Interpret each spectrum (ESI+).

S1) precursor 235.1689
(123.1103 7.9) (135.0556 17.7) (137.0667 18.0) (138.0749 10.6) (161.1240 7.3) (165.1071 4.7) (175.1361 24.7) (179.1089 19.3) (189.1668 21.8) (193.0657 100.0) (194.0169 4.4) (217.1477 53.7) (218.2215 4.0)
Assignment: Best ion formula, uncertain: C15H23O2+. This scan alone may not settle the call. Much of the strong signal is not assigned to this ion. Elutes at 80.4 min.

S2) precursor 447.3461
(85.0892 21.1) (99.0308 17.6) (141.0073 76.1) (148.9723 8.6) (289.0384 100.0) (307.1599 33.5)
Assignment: Best ion formula, uncertain: C28H47O4+. This scan alone may not settle the call. Much of the strong signal is not assigned to this ion. Elutes at 80.4 min.

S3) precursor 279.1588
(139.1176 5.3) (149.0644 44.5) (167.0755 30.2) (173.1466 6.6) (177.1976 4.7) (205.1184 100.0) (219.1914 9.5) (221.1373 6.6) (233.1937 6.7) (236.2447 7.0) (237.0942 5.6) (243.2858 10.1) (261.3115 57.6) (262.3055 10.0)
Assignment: Best ion formula, uncertain: C16H23O4+. This scan alone may not settle the call. Much of the strong signal is not assigned to this ion. Elutes at 80.8 min.

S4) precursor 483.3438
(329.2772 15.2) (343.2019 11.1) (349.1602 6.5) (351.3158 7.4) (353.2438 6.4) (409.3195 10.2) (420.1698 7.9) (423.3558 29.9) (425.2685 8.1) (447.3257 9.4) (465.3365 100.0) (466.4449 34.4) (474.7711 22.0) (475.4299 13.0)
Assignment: Best ion formula, uncertain: C29H48NaO4+. This ion alone may not settle the call. Elutes at 80.8 min.

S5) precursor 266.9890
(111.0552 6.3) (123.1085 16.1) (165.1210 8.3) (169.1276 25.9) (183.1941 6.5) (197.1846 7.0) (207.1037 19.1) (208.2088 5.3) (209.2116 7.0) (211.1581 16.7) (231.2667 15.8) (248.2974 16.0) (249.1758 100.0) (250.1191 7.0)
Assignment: Likely inorganic or metal-containing ion. This scan alone may not settle the call. Confidence 0.78. Elutes at 80.9 min.

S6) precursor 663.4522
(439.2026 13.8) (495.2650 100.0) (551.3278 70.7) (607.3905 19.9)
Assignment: Tentatively Tris(2,4-di-tert-butylphenyl)phosphate, CC(C)(C)c1ccc(OP(=O)(Oc2ccc(C(C)(C)C)cc2C(C)(C)C)Oc2ccc(C(C)(C)C)cc2C(C)(C)C)c(C(C)(C)C)c1 (C42H63O4P, [M+H]+). Class: Organic phosphoric acids and derivatives. Confidence 0.54. Elutes at 80.9 min.
Chance of each structure for C42H63O4P [M+H]+: Tris(2,4-di-tert-butylphenyl)phosphate, CC(C)(C)c1ccc(OP(=O)(Oc2ccc(C(C)(C)C)cc2C(C)(C)C)Oc2ccc(C(C)(C)C)cc2C(C)(C)C)c(C(C)(C)C)c1: 54%; tris(3,5-ditert-butylphenyl) phosphate, CC(C)(C)c1cc(OP(=O)(Oc2cc(C(C)(C)C)cc(C(C)(C)C)c2)Oc2cc(C(C)(C)C)cc(C(C)(C)C)c2)cc(C(C)(C)C)c1: 4%; not listed: 42%
Assigned peaks: 607.3905: C38H56O4P+; 551.3278: C34H48O4P+; 495.2650: C30H40O4P+; 439.2026: C26H32O4P+

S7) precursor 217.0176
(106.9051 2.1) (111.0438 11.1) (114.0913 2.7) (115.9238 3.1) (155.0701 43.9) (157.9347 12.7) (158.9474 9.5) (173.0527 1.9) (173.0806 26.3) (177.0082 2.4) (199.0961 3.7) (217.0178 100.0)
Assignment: Low-mass fragments fit 111.0438 C6H7O2+. No confident formula. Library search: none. Elutes at 81.1 min.

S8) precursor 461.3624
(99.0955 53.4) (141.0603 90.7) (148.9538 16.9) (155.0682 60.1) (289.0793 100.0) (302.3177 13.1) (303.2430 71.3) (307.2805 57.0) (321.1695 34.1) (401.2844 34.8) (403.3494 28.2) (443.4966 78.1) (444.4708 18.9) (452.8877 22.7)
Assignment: Best ion formula, uncertain: C29H49O4+. This scan alone may not settle the call. Much of the strong signal is not assigned to this ion. Elutes at 81.1 min.

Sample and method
Organism or sample type: Homo sapiens
Acquired on: LTQ Orbitrap Velos
Study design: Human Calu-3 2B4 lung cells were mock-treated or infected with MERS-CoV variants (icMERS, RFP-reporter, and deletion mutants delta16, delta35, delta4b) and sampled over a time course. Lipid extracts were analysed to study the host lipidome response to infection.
Run details: time: 12 hours; material: Calu-3 2B4 cells; method: lipidomics, positive mode; treatment: MERS-CoV delta4b mutant infection
Data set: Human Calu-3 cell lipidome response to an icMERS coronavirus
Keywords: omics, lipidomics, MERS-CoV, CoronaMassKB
